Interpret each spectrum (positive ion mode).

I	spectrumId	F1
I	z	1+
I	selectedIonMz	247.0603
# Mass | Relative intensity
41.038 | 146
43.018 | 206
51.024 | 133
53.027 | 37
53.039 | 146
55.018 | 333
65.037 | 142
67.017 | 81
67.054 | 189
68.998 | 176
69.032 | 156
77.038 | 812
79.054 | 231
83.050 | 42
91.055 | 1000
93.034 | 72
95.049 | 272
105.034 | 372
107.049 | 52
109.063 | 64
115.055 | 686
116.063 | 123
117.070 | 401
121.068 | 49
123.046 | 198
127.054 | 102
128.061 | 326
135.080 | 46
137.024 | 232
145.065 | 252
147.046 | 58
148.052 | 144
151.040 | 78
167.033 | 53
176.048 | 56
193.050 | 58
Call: C13H11O5+; most likely C13H10O5 as [M+H]+. No structure assigned. (p = 0.80). Retention 85 s.
Peak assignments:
  193.050 C10H9O4+ (C3H2O lost)
  167.033 C8H7O4+ (C5H4O lost)
  151.040 C8H7O3+ (C5H4O2 lost)
  145.065 C10H9O+
  137.024 C7H5O3+
  127.054 C10H7+
  117.070 C9H9+
  115.055 C9H7+
  107.049 C7H7O+
  105.034 C7H5O+
  95.049 C6H7O+
  93.034 C6H5O+
  91.055 C7H7+
  83.050 C5H7O+
  79.054 C6H7+
  77.038 C6H5+
  69.032 C4H5O+
  68.998 C3HO2+
  67.054 C5H7+
  67.017 C4H3O+
  65.037 C5H5+
  55.018 C3H3O+
  53.039 C4H5+
  51.024 C4H3+
  43.018 C2H3O+
  41.038 C3H5+
Chance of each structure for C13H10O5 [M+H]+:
  0.09 7,8-dihydroxy-3,9-dimethylpyrano[4,3-b][1]benzofuran-1-one, Cc1cc2oc3cc(O)c(O)c(C)c3c2c(=O)o1
  0.05 6,7-dihydroxy-3,8-dimethylpyrano[4,3-b][1]benzofuran-1-one, Cc1cc2oc3c(O)c(O)c(C)cc3c2c(=O)o1
  0.03 Citromycin, Cc1cc(=O)c2c(o1)-c1cc(O)c(O)cc1OC2
  0.83 other

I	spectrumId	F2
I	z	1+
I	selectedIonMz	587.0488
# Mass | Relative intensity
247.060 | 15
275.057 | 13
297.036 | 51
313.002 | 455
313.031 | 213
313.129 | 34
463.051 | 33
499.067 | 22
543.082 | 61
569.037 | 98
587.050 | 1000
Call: Precursor loses H2O to 569.037. Formula candidates: C27H20KN2O9S+ (100% of fragment height). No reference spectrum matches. Retention 88 s.

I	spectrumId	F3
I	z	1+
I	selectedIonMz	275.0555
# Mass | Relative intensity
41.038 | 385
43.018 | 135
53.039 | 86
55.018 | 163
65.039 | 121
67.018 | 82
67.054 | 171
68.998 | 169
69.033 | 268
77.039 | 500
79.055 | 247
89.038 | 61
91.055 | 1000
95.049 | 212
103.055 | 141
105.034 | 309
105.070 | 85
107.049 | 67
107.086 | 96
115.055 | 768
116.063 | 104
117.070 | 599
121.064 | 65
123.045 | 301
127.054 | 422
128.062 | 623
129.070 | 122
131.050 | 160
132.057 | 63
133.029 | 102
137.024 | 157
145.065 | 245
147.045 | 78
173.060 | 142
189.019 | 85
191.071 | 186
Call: Best ion formula, uncertain: C14H11O6+. (p = 0.74). Retention 89 s.
Peak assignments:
  191.071 C11H11O3+ (C3O3 lost)
  173.060 C11H9O2+
  147.045 C9H7O2+
  145.065 C10H9O+
  137.024 C7H5O3+
  133.029 C8H5O2+
  131.050 C9H7O+
  129.070 C10H9+
  127.054 C10H7+
  123.045 C7H7O2+
  115.055 C9H7+
  107.049 C7H7O+
  105.034 C7H5O+
  103.055 C8H7+
  95.049 C6H7O+
  91.055 C7H7+
  89.038 C7H5+
  79.055 C6H7+
  77.039 C6H5+
  69.033 C4H5O+
  68.998 C3HO2+
  67.018 C4H3O+
  65.039 C5H5+
  55.018 C3H3O+
  53.039 C4H5+
  43.018 C2H3O+
  41.038 C3H5+

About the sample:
Species: Penicillium phoeniceum
Acquired on: 6545 Q-TOF LC/MS
Extract: diluted in acetonitrile
Medium: CY90
Time: 11 days
Genotype: wild type
Strain: DTO 259-B9
Dataset: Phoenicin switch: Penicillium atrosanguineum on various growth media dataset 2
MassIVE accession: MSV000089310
